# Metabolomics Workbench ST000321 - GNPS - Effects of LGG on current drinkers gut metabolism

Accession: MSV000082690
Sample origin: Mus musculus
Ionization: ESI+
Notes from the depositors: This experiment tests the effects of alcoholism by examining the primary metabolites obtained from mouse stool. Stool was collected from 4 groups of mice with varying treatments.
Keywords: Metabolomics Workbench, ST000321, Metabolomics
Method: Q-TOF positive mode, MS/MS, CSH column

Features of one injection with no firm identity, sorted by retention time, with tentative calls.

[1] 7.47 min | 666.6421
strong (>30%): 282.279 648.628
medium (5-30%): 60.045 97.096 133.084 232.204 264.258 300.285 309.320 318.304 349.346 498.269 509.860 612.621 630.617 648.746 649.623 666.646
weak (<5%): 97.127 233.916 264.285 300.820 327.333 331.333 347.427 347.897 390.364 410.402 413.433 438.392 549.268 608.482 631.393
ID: Likely formula C42H83NO4 ([M+H]+, ion C42H84NO4+). Likely class: Sphingolipids. Estimated probability 0.76.
Peaks:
648.628: C42H82NO3+ loss of H2O
630.617: C42H80NO2+ loss of 2 H2O
331.333: C24H43+
282.279: C18H36NO+
232.204: C16H26N+
60.045: C2H6NO+

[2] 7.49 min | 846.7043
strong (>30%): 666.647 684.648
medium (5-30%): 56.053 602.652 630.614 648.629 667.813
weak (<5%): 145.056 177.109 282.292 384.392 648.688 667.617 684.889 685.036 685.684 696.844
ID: Likely the lipid HexCer 42:0;O4 (C48H95NO10, [M+H]+). Estimated probability 0.76.
Peaks:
684.648: C42H86NO5+

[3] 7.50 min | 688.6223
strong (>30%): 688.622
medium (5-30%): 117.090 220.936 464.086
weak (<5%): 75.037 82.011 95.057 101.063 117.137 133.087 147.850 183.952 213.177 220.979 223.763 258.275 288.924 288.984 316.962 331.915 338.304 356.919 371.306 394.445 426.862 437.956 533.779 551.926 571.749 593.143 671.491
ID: Composition C42H83NNaO4+; not identified further. This ion alone may not settle the call.

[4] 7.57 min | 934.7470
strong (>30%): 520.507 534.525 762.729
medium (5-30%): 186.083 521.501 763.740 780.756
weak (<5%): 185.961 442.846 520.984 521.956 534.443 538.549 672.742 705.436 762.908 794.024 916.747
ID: Ion formula probably C52H105NO10P+. Estimated probability 0.64.
Peaks:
762.729: C49H96NO4+
520.507: C34H66NO2+

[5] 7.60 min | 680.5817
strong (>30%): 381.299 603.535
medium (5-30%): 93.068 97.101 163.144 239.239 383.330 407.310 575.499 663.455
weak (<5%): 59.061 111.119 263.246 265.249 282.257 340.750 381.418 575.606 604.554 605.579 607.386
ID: Ion formula probably C41H78NO6+.
Peaks:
575.499: C37H67O4+
381.299: C23H41O4+
97.101: C7H13+

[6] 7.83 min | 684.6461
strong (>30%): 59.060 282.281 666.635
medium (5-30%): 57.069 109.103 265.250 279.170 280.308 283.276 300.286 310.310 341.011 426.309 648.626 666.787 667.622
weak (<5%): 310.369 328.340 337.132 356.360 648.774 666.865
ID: By mass alone: 59.060 C2H7N2+, 57.069 C4H9+.

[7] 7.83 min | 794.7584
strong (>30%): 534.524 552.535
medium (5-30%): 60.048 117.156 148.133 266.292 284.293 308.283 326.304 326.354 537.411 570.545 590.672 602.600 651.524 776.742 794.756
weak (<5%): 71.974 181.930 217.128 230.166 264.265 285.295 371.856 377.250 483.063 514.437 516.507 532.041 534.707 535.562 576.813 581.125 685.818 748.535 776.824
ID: Ion formula probably C50H100NO5+.

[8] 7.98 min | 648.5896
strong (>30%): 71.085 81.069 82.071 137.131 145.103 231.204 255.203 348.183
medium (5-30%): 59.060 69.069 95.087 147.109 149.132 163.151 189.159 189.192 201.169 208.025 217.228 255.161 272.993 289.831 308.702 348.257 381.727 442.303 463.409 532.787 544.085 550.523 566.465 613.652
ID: By mass alone: 149.132 C11H17+, 137.131 C10H17+, 81.069 C6H9+, 71.085 C5H11+, 69.069 C5H9+, 59.060 C2H7N2+.

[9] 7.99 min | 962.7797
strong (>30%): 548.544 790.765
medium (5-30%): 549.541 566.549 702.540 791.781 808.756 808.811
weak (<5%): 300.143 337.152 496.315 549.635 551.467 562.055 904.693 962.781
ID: Ion formula probably C54H109NO10P+. Estimated probability 0.51.
Peaks:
962.781: C54H109NO10P+ (precursor)
808.811: C52H106NO4+
791.781: C52H103O4+
702.540: C39H77NO7P+
566.549: C36H72NO3+
300.143: C14H22NO6+

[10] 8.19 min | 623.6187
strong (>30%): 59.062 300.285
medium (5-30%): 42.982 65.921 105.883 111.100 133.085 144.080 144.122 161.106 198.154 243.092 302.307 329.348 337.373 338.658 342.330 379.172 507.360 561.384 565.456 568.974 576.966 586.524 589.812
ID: By mass alone: 161.106 C10H13N2+, 144.080 C10H10N+.

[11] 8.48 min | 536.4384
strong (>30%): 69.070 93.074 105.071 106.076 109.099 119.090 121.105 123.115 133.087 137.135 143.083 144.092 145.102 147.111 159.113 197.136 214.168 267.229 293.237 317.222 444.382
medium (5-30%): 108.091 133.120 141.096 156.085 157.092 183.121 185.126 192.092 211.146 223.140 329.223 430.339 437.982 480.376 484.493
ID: By mass alone: 69.070 C5H9+.

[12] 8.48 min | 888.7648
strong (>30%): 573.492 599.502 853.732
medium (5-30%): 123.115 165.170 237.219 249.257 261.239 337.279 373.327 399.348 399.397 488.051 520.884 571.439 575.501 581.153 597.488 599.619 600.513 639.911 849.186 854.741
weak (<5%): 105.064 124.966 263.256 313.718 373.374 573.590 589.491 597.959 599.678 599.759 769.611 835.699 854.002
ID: Ion formula probably C55H102NO7+.

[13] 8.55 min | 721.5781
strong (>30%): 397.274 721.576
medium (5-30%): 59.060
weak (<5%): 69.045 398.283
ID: Likely formula C42H82O5S ([M+Na]+, ion C42H82NaO5S+). This ion alone may not settle the call. Estimated probability 0.82.

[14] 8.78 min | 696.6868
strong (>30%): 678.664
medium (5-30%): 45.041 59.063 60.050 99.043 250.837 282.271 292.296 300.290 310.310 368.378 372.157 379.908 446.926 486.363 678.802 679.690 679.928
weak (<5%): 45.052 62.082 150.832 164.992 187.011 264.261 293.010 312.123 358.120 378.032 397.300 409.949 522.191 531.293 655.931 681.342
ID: Ion formula probably C44H90NO4+. Much of the strong signal is not assigned to this ion.

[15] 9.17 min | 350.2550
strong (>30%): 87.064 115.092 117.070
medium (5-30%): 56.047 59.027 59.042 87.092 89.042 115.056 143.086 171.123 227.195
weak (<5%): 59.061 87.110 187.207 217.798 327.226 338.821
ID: By mass alone: 171.123 C7H15N4O+, 117.070 C9H9+.
